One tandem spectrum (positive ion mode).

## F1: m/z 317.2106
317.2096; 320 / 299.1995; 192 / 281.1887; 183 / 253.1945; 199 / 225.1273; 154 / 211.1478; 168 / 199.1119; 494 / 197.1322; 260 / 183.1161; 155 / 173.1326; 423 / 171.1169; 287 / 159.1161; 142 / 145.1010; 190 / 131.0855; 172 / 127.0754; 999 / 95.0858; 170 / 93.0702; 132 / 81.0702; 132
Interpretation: By mass alone: 173.1326 C13H17+, 171.1169 C13H15+, 145.1010 C11H13+, 131.0855 C10H11+, 127.0754 C7H11O2+, 95.0858 C7H11+, 93.0702 C7H9+, 81.0702 C6H9+. RT 4.2 min.

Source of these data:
Source: Euphorbiaceae
Instrument: Q-Exactive Plus
Study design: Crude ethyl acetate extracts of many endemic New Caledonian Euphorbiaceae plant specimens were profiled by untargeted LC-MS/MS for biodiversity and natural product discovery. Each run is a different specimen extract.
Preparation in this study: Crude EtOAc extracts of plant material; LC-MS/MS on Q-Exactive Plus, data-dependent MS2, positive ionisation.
Sample: material: plant crude extract; extract: ethyl acetate; method: Q-Exactive Plus, ddMS2, positive mode; setting: New Caledonia
Data set: New Caledonian Euphorbiaceae part2
MassIVE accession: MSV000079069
